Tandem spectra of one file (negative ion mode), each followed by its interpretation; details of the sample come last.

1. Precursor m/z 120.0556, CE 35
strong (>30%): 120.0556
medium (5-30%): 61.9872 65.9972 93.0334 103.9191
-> Tentative composition C6H6N3-. This scan alone may not settle the call. Retention time: 362 s.

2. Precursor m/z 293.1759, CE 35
strong (>30%): 220.1465 221.1544 [C14H21O2-] 236.1052 293.1778
medium (5-30%): 71.0127 [C3H3O2-] 192.1152 218.2342
weak (<5%): 61.9872 79.9561 96.9589 193.1597
-> [M-H]- of C17H26O4; probably CC(C)(C)C1=CC(O)(CCC(=O)O)C=C(C(C)(C)C)C1=O or a near isomer. Class: Prenol lipids. Retention time: 365 s.
Possible structures for C17H26O4 [M-H]- (probability): CC(C)(C)C1=CC(O)(CCC(=O)O)C=C(C(C)(C)C)C1=O 0.43 | not listed 0.57

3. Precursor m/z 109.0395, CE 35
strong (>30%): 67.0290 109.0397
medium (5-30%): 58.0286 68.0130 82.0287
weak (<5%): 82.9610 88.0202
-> Losses from the precursor: HCN to 82.0287, C2H2O to 67.0290. Low-mass fragments fit 68.0130 C3H2NO-, 67.0290 C3H3N2-. No confident formula. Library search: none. Retention time: 366 s.

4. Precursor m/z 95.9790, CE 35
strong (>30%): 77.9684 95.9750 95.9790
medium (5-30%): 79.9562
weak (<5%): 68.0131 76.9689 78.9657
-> Likely inorganic or metal-containing ion. Retention time: 371 s.

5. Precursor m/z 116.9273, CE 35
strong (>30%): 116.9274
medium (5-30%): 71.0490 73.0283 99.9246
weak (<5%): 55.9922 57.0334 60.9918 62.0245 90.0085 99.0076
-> No confident formula. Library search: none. The spectrum may be mixed. Retention time: 372 s.

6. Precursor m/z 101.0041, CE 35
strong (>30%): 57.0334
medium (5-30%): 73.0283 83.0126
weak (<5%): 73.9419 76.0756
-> No confident formula. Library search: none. The spectrum may be mixed. Retention time: 369 s.

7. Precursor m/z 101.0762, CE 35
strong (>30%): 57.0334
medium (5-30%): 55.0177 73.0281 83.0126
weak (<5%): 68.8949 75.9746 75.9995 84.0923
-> No confident formula. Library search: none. The spectrum may be mixed. Retention time: 361 s.

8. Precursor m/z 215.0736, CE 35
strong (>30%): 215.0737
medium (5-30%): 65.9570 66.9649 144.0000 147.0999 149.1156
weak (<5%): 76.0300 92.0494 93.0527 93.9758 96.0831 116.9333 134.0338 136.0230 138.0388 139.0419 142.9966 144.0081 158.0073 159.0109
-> Losses from the precursor: C4H8 to 159.0109. No confident formula. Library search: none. Retention time: 362 s.

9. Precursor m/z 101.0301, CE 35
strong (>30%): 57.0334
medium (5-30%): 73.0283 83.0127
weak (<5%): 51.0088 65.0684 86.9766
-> No confident formula. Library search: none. The spectrum may be mixed. Retention time: 368 s.

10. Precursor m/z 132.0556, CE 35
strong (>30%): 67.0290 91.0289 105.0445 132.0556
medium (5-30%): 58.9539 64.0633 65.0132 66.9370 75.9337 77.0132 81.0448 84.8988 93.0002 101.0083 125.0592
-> Losses from the precursor: HCN to 105.0445. Tentative formulas, best first: C7H6N3- (score 0.58, explains 56%). The first would be C7H7N3 as [M-H]-. Under C7H6N3-: main product ions: 105.0445 C6H5N2-, 91.0289 C5H3N2-, 77.0132 C4HN2-, 67.0290 C3H3N2-, 65.0132 C3HN2-. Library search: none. Retention time: 362 s.

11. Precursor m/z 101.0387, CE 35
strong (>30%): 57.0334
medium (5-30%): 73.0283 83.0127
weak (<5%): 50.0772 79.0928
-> No confident formula. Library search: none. The spectrum may be mixed. Retention time: 372 s.

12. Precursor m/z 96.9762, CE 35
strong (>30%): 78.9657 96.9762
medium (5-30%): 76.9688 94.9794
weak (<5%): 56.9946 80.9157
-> Likely inorganic or metal-containing ion. The spectrum may be mixed. Retention time: 372 s.

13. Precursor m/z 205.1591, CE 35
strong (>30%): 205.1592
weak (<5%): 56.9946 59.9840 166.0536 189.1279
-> Tentative composition C14H21O-. This scan alone may not settle the call. Retention time: 371 s.

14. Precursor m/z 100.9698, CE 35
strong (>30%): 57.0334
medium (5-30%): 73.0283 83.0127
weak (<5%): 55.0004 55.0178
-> No confident formula. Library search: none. The spectrum may be mixed. Retention time: 365 s.

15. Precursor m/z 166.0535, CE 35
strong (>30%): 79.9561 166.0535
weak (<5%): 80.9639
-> Likely inorganic or metal-containing ion. This scan alone may not settle the call. Retention time: 371 s.

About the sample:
Mass spectrometer: Q Exactive
Method: HILIC negative mode DDA
Run type: standard
Material: standard mix of compounds in water
This injection: chromatography: HILIC; SeQuant ZIC- pHILIC (150 x 2.1mm,5um); sample source: Standards
Study: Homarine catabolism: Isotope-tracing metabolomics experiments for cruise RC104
